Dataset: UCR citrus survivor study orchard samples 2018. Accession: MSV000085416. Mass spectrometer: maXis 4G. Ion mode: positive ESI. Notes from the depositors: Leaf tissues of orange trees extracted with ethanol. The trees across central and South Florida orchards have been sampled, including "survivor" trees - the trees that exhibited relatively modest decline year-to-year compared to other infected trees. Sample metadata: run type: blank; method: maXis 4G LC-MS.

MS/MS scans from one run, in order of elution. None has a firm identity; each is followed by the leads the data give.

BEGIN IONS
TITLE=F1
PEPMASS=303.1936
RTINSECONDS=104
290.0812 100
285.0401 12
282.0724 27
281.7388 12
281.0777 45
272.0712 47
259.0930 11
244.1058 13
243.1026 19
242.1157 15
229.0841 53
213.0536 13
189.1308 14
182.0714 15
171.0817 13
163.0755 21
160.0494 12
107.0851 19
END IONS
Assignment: By mass alone: 107.0851 C8H11+.

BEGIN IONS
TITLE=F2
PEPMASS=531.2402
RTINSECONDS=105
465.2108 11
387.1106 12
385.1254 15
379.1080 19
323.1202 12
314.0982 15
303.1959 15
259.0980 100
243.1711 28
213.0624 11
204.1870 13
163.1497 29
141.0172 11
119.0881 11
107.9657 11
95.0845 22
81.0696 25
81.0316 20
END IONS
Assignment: By mass alone: 81.0696 C6H9+.

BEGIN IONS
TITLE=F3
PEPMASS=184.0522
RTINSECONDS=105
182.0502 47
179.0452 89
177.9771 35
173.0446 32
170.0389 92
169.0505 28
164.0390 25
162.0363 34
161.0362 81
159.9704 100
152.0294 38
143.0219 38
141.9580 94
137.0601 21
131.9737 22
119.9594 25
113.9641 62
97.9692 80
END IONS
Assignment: Unknown.

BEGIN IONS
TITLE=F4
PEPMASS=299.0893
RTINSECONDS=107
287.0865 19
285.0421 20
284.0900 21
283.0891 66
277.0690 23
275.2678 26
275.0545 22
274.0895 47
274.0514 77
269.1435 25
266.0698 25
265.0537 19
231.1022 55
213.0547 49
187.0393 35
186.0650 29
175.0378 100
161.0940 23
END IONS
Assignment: Best ion formula, uncertain: C15H16NaO5+. Some main peaks are unassigned, so the spectrum may be mixed.

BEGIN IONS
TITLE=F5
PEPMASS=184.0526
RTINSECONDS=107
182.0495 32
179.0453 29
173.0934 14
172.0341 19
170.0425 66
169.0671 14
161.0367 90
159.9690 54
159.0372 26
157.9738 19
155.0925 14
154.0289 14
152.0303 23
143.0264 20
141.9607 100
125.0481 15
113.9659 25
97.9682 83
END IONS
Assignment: No confident match or formula.

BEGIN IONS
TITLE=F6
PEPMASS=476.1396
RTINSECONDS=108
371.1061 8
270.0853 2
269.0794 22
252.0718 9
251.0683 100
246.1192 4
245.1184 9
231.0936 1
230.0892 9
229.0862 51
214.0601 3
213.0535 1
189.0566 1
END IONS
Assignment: Not annotated.

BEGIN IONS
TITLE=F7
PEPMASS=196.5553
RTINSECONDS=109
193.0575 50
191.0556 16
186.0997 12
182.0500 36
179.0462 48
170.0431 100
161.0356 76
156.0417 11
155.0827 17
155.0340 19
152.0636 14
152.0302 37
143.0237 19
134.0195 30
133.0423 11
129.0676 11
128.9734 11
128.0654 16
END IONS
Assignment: Unassigned.

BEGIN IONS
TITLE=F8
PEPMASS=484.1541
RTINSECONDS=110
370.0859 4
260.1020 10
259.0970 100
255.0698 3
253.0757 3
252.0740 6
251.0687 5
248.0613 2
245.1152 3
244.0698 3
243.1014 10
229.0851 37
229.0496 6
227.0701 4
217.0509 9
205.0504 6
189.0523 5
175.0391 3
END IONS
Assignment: Ranked ion formulas (unconfirmed): C24H26N3O6S+, score 0.15.
